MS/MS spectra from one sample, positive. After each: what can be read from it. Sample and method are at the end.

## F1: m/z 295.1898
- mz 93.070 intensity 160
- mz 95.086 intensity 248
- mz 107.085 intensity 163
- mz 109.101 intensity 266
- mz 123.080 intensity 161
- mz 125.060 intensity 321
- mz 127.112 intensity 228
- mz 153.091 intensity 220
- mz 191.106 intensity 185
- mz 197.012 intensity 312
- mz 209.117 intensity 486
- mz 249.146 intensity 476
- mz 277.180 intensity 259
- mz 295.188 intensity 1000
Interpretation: Losses from the precursor: H2O to 277.180. Low-mass fragments fit 153.091 C9H13O2+, 127.112 C8H15O+, 125.060 C7H9O2+, 123.080 C8H11O+, 109.101 C8H13+, 107.085 C8H11+, 95.086 C7H11+, 93.070 C7H9+. Elutes at 3.2 min.

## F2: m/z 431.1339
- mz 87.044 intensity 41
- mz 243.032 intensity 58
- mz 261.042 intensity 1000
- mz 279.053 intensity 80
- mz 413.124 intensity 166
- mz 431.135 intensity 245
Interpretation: Losses from the precursor: H2O to 413.124. Elutes at 2.9 min.

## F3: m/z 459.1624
- mz 89.060 intensity 158 C4H9O2+
- mz 133.086 intensity 81 C6H13O3+
- mz 232.071 intensity 1000 C11H13NaO4+•
- mz 322.108 intensity 67
- mz 459.163 intensity 884 precursor
Interpretation: Tentatively COc1cc(C(O)C(CO)Oc2c(OC)cc(C=CCO)cc2OC)cc(OC)c1O (C22H28O9, [M+Na]+). Elutes at 3.0 min.
Structure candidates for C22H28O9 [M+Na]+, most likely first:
  0.51 COc1cc(C(O)C(CO)Oc2c(OC)cc(C=CCO)cc2OC)cc(OC)c1O
  0.49 not listed

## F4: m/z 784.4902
- mz 73.065 intensity 40 C4H9O+
- mz 87.044 intensity 172 C4H7O2+
- mz 89.060 intensity 1000 C4H9O2+
- mz 131.070 intensity 50 C6H11O3+
- mz 133.086 intensity 676 C6H13O3+
- mz 177.113 intensity 224 C8H17O4+
Interpretation: Likely HO-PEG17-OH, OCCOCCOCCOCCOCCOCCOCCOCCOCCOCCOCCOCCOCCOCCOCCOCCOCCO (C34H70O18, [M+NH4]+). Likely class: Organooxygen compounds. Elutes at 3.0 min.
Structure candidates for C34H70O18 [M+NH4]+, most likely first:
  0.87 HO-PEG17-OH, OCCOCCOCCOCCOCCOCCOCCOCCOCCOCCOCCOCCOCCOCCOCCOCCOCCO
  0.13 not listed

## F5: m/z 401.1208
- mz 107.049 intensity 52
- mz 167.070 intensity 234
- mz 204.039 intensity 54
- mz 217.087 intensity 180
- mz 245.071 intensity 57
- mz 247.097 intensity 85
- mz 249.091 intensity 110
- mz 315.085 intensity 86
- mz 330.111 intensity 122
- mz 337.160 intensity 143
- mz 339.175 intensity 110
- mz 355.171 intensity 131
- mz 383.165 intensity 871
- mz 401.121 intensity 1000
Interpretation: C19H22NaO8+; most likely C19H22O8 as [M+Na]+. No structure assigned. Elutes at 2.9 min.

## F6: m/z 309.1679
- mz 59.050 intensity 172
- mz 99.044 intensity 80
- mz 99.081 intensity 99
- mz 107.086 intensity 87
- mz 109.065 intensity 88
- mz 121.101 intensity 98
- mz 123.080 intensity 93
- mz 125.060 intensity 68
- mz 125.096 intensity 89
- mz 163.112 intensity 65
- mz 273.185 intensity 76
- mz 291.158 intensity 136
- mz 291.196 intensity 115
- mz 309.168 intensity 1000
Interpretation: Losses from the precursor: H2O to 291.158. Low-mass fragments fit 163.112 C11H15O+, 125.096 C8H13O+, 125.060 C7H9O2+, 123.080 C8H11O+, 121.101 C9H13+, 109.065 C7H9O+, 107.086 C8H11+, 99.081 C6H11O+, 99.044 C5H7O2+, 59.050 C3H7O+. Elutes at 3.1 min.

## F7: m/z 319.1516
- mz 107.049 intensity 14 C7H7O+
- mz 123.044 intensity 55 C7H7O2+ (loss of C9H17NaO3)
- mz 147.044 intensity 85 C9H7O2+ (loss of C7H17NaO3)
- mz 165.055 intensity 66 C9H9O3+ (loss of C7H15NaO2)
- mz 167.034 intensity 332 C8H7O4+ (loss of C8H17NaO)
- mz 235.094 intensity 14 C11H16NaO4+ (loss of C5H8O)
- mz 301.141 intensity 22 C16H22NaO4+ (loss of H2O)
- mz 319.152 intensity 1000 precursor
Interpretation: C16H24NaO5+; most likely C16H24O5 as [M+Na]+. No structure assigned. Elutes at 3.0 min.

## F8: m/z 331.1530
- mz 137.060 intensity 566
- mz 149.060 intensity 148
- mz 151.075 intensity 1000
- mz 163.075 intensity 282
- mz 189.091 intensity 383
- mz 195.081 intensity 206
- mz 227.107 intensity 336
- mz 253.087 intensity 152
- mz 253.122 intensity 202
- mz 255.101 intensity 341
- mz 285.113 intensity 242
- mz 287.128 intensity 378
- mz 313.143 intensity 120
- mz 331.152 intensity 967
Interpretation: Ranked ion formulas (unconfirmed): C14H24ClN4O3+, score 0.10. Losses from the precursor: H2O to 313.143. Low-mass fragments fit 137.060 C8H9O2+. Elutes at 3.2 min.

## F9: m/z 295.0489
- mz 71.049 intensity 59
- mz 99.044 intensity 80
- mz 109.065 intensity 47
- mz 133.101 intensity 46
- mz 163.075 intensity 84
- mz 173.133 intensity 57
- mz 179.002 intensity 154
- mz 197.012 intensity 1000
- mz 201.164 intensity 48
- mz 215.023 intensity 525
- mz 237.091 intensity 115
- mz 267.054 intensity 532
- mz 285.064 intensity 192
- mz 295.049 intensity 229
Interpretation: Likely metal adduct ion. A better scan would help confirm this. Elutes at 3.1 min.

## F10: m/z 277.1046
- mz 93.070 intensity 24 C7H9+ (loss of C6H9NaO5)
- mz 107.086 intensity 30 C8H11+ (loss of C5H7NaO5)
- mz 109.101 intensity 73 C8H13+ (loss of C5H5NaO5)
- mz 119.086 intensity 27 C9H11+ (loss of C4H7NaO5)
- mz 125.060 intensity 111 C7H9O2+ (loss of C6H9NaO3)
- mz 133.101 intensity 28 C10H13+ (loss of C3H5NaO5)
- mz 137.096 intensity 35 C9H13O+ (loss of C4H5NaO4)
- mz 147.117 intensity 31 C11H15+ (loss of C2H3NaO5)
- mz 149.096 intensity 24 C10H13O+ (loss of C3H5NaO4)
- mz 149.133 intensity 42 C11H17+ (loss of C2HNaO5)
- mz 157.101 intensity 24 C12H13+ (loss of CH5NaO5)
- mz 191.106 intensity 63 C12H15O2+ (loss of CH3NaO3)
- mz 259.170 intensity 62
- mz 277.105 intensity 1000 precursor
Interpretation: C13H18NaO5+; most likely C13H18O5 as [M+Na]+. No structure assigned. Elutes at 3.2 min.

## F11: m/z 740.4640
- mz 87.044 intensity 168 C4H7O2+
- mz 89.060 intensity 1000 C4H9O2+
- mz 131.070 intensity 48 C6H11O3+
- mz 133.086 intensity 556 C6H13O3+
- mz 177.112 intensity 144 C8H17O4+
Interpretation: Likely HO-PEG16-OH, OCCOCCOCCOCCOCCOCCOCCOCCOCCOCCOCCOCCOCCOCCOCCOCCO (C32H66O17, [M+NH4]+). Likely class: Organooxygen compounds. Elutes at 3.0 min.
Structure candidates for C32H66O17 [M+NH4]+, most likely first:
  0.84 HO-PEG16-OH, OCCOCCOCCOCCOCCOCCOCCOCCOCCOCCOCCOCCOCCOCCOCCOCCO
  0.16 not listed

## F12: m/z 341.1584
- mz 141.055 intensity 108 C7H9O3+
- mz 149.060 intensity 41 C9H9O2+ (loss of C8H16O5)
- mz 153.055 intensity 52 C8H9O3+ (loss of C9H16O4)
- mz 167.071 intensity 65 C9H11O3+ (loss of C8H14O4)
- mz 169.050 intensity 1000 C8H9O4+ (loss of C9H16O3)
- mz 170.057 intensity 788 C8H10O4+•
- mz 267.157 intensity 74
- mz 341.157 intensity 285 precursor
Interpretation: Best ion formula, uncertain: C17H25O7+. Another ion of the same compound would help confirm this. Elutes at 3.0 min.

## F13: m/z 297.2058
- mz 71.049 intensity 222 C4H7O+
- mz 81.070 intensity 288 C6H9+
- mz 99.080 intensity 795 C6H11O+ (loss of C11H18O3)
- mz 107.049 intensity 219 C7H7O+ (loss of C10H22O3)
- mz 133.065 intensity 250 C9H9O+ (loss of C8H20O3)
- mz 133.101 intensity 382 C10H13+ (loss of C7H16O4)
- mz 175.112 intensity 505
- mz 193.122 intensity 439 C12H17O2+ (loss of C5H12O2)
- mz 199.076 intensity 320
- mz 211.076 intensity 546
- mz 223.075 intensity 503
- mz 237.091 intensity 1000
- mz 261.185 intensity 499 C17H25O2+ (loss of 2 H2O)
- mz 279.138 intensity 920
Interpretation: C17H29O4+; most likely C17H28O4 as [M+H]+. No structure assigned. A better scan would help confirm this. Elutes at 3.1 min.
Structure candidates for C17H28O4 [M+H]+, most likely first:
  0.09 Albocycline K3, CC1=CC=CC(C)(O)CCC(=O)OC(C)C(C)CCC1O
  0.06 2,3-dihydrocineromycin B, CC1=CCCC(C)C(C)OC(=O)CCC(C)(O)C=CC1O
  0.85 not listed

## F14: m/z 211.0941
- mz 81.070 intensity 73 C6H9+ (loss of C3H7NaO4)
- mz 95.086 intensity 144 C7H11+ (loss of C2H5NaO4)
- mz 107.086 intensity 94 C8H11+ (loss of CH5NaO4)
- mz 109.065 intensity 62 C7H9O+ (loss of C2H7NaO3)
- mz 109.101 intensity 454 C8H13+ (loss of CH3NaO4)
- mz 119.086 intensity 132 C9H11+ (loss of H5NaO4)
- mz 133.101 intensity 124
- mz 135.117 intensity 396
- mz 137.096 intensity 97 C9H13O+ (loss of H3NaO3)
- mz 151.112 intensity 67
- mz 151.148 intensity 65
- mz 175.148 intensity 130
- mz 193.159 intensity 106
- mz 211.094 intensity 1000 precursor
Interpretation: C9H16NaO4+; most likely C9H16O4 as [M+Na]+. No structure assigned. Elutes at 2.9 min.
Structure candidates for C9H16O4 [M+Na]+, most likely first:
  0.11 Azelaic acid, O=C(O)CCCCCCCC(=O)O
  0.04 4,6-dihydroxy-3,5,7-trimethyloxepan-2-one, CC1OC(=O)C(C)C(O)C(C)C1O
  0.85 not listed

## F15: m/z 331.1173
- mz 123.044 intensity 1000 C7H7O2+
- mz 131.050 intensity 51 C9H7O+
- mz 149.060 intensity 163 C9H9O2+ (loss of C9H10O4)
- mz 191.071 intensity 49 C11H11O3+ (loss of C7H8O3)
- mz 209.081 intensity 116 C11H13O4+ (loss of C7H6O2)
- mz 277.086 intensity 95 C18H13O3+ (loss of 3 H2O)
- mz 295.097 intensity 70 C18H15O4+ (loss of 2 H2O)
- mz 313.107 intensity 57 C18H17O5+ (loss of H2O)
- mz 331.116 intensity 520 precursor
Interpretation: Tentatively 3,4-bis[(3,4-dihydroxyphenyl)methyl]oxolan-2-one, O=C1OCC(Cc2ccc(O)c(O)c2)C1Cc1ccc(O)c(O)c1 (C18H18O6, [M+H]+). Likely class: Furanoid lignans. Elutes at 3.0 min.
Structure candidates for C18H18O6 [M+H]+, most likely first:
  0.54 3,4-bis[(3,4-dihydroxyphenyl)methyl]oxolan-2-one, O=C1OCC(Cc2ccc(O)c(O)c2)C1Cc1ccc(O)c(O)c1
  0.06 4,4-bis[(3,4-dihydroxyphenyl)methyl]oxolan-2-one, O=C1CC(Cc2ccc(O)c(O)c2)(Cc2ccc(O)c(O)c2)CO1
  0.40 not listed

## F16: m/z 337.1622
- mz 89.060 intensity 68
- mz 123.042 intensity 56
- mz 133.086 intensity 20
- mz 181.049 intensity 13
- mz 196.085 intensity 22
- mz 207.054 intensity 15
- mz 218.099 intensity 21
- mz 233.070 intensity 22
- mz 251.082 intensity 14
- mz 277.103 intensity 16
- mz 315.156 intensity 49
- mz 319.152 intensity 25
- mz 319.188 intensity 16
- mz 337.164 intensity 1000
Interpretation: Best ion formula, uncertain: C16H26NaO6+. Elutes at 2.8 min.

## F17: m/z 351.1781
- mz 235.094 intensity 1000 C11H16NaO4+ (loss of C6H12O2)
- mz 277.105 intensity 107 C13H18NaO5+ (loss of C4H10O)
- mz 293.136 intensity 244 C14H22NaO5+ (loss of C3H6O)
- mz 333.204 intensity 66
- mz 351.177 intensity 708 precursor
Interpretation: Best ion formula, uncertain: C17H28NaO6+. Another ion of the same compound would help confirm this. Elutes at 3.2 min.

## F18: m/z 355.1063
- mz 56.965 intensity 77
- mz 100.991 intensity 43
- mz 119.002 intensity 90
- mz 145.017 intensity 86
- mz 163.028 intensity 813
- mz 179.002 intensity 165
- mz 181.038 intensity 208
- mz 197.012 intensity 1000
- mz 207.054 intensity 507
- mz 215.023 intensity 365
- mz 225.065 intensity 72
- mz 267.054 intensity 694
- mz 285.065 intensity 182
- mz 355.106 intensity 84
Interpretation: Likely metal adduct ion. Elutes at 3.1 min.

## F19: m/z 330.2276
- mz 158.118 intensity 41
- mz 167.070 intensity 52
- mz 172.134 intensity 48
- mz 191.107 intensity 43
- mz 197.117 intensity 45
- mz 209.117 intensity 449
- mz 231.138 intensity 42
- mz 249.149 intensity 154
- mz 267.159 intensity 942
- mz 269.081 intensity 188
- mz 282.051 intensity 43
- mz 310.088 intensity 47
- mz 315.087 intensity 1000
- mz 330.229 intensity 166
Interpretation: The ion is C17H32NO5+. A better scan would help confirm this. Elutes at 2.9 min.

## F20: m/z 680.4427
- mz 59.995 intensity 48
- mz 87.044 intensity 101 C4H7O2+
- mz 89.060 intensity 1000 C4H9O2+
- mz 133.086 intensity 549 C6H13O3+
- mz 177.112 intensity 190 C8H17O4+
- mz 233.198 intensity 48
- mz 338.362 intensity 50
- mz 415.314 intensity 49
Interpretation: C30H66NO15+; most likely C30H62O15 as [M+NH4]+. No structure assigned. Likely class: Organooxygen compounds. Elutes at 2.9 min.
Structure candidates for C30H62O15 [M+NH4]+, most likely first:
  0.43 CCOCCOCCOCCOCCOCCOCCOCCOCCOCCOCCOCCOCCOCCOCCO
  0.17 OCCOCCOCCOCCOCCOCCOCCCCOCCOCCOCCOCCOCCOCCOCCO
  0.40 not listed

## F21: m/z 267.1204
- mz 71.049 intensity 68 C4H7O+ (loss of C8H13NaO4)
- mz 85.065 intensity 79 C5H9O+ (loss of C7H11NaO4)
- mz 97.065 intensity 117 C6H9O+ (loss of C6H11NaO4)
- mz 99.044 intensity 62 C5H7O2+ (loss of C7H13NaO3)
- mz 105.034 intensity 81 C7H5O+ (loss of C5H15NaO4)
- mz 111.081 intensity 72 C7H11O+ (loss of C5H9NaO4)
- mz 127.112 intensity 72 C8H15O+ (loss of C4H5NaO4)
- mz 151.112 intensity 62 C10H15O+ (loss of C2H5NaO4)
- mz 163.112 intensity 70 C11H15O+ (loss of CH5NaO4)
- mz 181.122 intensity 424 C11H17O2+ (loss of CH3NaO3)
- mz 197.012 intensity 92
- mz 249.147 intensity 75
- mz 249.185 intensity 100
- mz 267.121 intensity 1000 precursor
Interpretation: C12H20NaO5+; most likely C12H20O5 as [M+Na]+. No structure assigned. A better scan would help confirm this. Elutes at 3.0 min.

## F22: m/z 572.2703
- mz 161.059 intensity 67 C10H9O2+
- mz 163.075 intensity 173 C10H11O2+
- mz 167.070 intensity 1000 C9H11O3+
- mz 177.091 intensity 40 C11H13O2+
- mz 181.086 intensity 71 C10H13O3+
- mz 193.086 intensity 236 C11H13O3+
- mz 237.112 intensity 41 C13H17O4+
- mz 355.155 intensity 105
- mz 387.179 intensity 109
- mz 405.191 intensity 185 C22H29O7+ (loss of C5H13NO5)
Interpretation: Tentatively Ssioriside, COc1cc(CC(CO)C(COC2OCC(O)C(O)C2O)Cc2cc(OC)c(O)c(OC)c2)cc(OC)c1O or a related isomer (C27H38O12, [M+NH4]+). Likely class: Lignan glycosides. Elutes at 2.9 min.
Structure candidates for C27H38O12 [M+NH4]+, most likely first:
  0.69 Ssioriside, COc1cc(CC(CO)C(COC2OCC(O)C(O)C2O)Cc2cc(OC)c(O)c(OC)c2)cc(OC)c1O
  0.31 not listed

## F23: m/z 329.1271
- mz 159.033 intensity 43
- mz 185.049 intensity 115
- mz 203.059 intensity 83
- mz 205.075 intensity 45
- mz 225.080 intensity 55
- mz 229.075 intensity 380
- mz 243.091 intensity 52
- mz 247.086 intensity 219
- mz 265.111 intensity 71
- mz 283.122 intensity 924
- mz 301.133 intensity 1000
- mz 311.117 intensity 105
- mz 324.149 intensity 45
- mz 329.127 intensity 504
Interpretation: Likely metal adduct ion. Elutes at 2.8 min.

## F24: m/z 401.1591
- mz 107.049 intensity 247 C7H7O+
- mz 159.081 intensity 177 C11H11O+
- mz 167.070 intensity 1000 C9H11O3+
- mz 187.076 intensity 167 C12H11O2+
- mz 205.086 intensity 175 C12H13O3+ (loss of C10H12O4)
- mz 217.086 intensity 689 C13H13O3+ (loss of C9H12O4)
- mz 247.097 intensity 312 C14H15O4+ (loss of C8H10O3)
- mz 291.102 intensity 160 C19H15O3+ (loss of C3H10O4)
- mz 315.087 intensity 349 C17H15O6+ (loss of C5H10O)
- mz 323.128 intensity 178 C20H19O4+ (loss of C2H6O3)
- mz 330.110 intensity 643 C18H18O6+•
- mz 343.118 intensity 166 C19H19O6+ (loss of C3H6O)
- mz 351.123 intensity 260 C21H19O5+ (loss of CH6O2)
- mz 383.161 intensity 784
Interpretation: Likely syringaresinol, COc1cc(C2OCC3C(c4cc(OC)c(O)c(OC)c4)OCC23)cc(OC)c1O (C22H26O8, [M+H-H2O]+). Elutes at 2.9 min.
Structure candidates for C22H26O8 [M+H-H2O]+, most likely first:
  0.85 syringaresinol, COc1cc(C2OCC3C(c4cc(OC)c(O)c(OC)c4)OCC23)cc(OC)c1O
  0.15 not listed

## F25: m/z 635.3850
- mz 87.044 intensity 181 C4H7O2+
- mz 89.060 intensity 1000 C4H9O2+
- mz 131.070 intensity 47 C6H11O3+
- mz 133.086 intensity 546 C6H13O3+
- mz 177.112 intensity 143 C8H17O4+
Interpretation: Likely HO-PEG14-OH, OCCOCCOCCOCCOCCOCCOCCOCCOCCOCCOCCOCCOCCOCCO (C28H58O15, [M+H]+). Likely class: Organooxygen compounds. Elutes at 2.8 min.
Structure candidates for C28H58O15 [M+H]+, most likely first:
  0.83 HO-PEG14-OH, OCCOCCOCCOCCOCCOCCOCCOCCOCCOCCOCCOCCOCCOCCO
  0.17 not listed

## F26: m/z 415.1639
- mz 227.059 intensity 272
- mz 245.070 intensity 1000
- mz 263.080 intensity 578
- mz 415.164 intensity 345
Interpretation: No confident match or formula. Elutes at 2.9 min.

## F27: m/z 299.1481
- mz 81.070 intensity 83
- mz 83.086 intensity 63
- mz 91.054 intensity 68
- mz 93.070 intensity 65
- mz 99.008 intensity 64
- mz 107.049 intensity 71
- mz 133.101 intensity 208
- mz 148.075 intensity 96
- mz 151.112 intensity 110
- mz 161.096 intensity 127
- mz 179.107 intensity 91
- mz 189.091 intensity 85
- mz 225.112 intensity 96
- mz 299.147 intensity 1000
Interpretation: Ranked ion formulas (unconfirmed): C15H23O6+, score 0.43. Low-mass fragments fit 151.112 C10H15O+, 133.101 C10H13+, 107.049 C7H7O+, 99.008 C4H3O3+, 93.070 C7H9+, 91.054 C7H7+, 83.086 C6H11+, 81.070 C6H9+. Possible markers: 91.054 (benzyl or tropylium). Elutes at 3.2 min.

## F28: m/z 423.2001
- mz 123.042 intensity 113 C5H8NaO2+
- mz 133.064 intensity 32 C9H9O+
- mz 163.075 intensity 62 C10H11O2+
- mz 167.070 intensity 272 C9H11O3+
- mz 193.086 intensity 66 C11H13O3+
- mz 211.066 intensity 33
- mz 223.094 intensity 41 C10H16NaO4+
- mz 244.063 intensity 32
- mz 249.110 intensity 42 C12H18NaO4+ (loss of C8H14O4)
- mz 251.125 intensity 99 C12H20NaO4+ (loss of C8H12O4)
- mz 267.120 intensity 35 C12H20NaO5+ (loss of C8H12O3)
- mz 310.791 intensity 33
- mz 405.183 intensity 51
- mz 423.198 intensity 1000 precursor
Interpretation: Best ion formula, uncertain: C20H32NaO8+. A better scan would help confirm this. Elutes at 2.9 min.

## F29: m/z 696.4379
- mz 87.044 intensity 166 C4H7O2+
- mz 89.060 intensity 1000 C4H9O2+
- mz 131.070 intensity 44 C6H11O3+
- mz 133.086 intensity 597 C6H13O3+
- mz 177.112 intensity 147 C8H17O4+
Interpretation: Likely HO-PEG15-OH, OCCOCCOCCOCCOCCOCCOCCOCCOCCOCCOCCOCCOCCOCCOCCO (C30H62O16, [M+NH4]+). Likely class: Organooxygen compounds. Elutes at 2.9 min.
Structure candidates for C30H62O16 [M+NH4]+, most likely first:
  0.89 HO-PEG15-OH, OCCOCCOCCOCCOCCOCCOCCOCCOCCOCCOCCOCCOCCOCCOCCO
  0.11 not listed

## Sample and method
Source: Homo sapiens
Instrument: Q Exactive
Material: feces swab
Extract: ethanol-water (9:1)
Treatment: bacteriophage therapy with antibiotics
Time: day 13
Clinical group: Staphylococcus aureus device infection
Method: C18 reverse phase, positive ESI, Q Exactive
Study: Bacteriophage
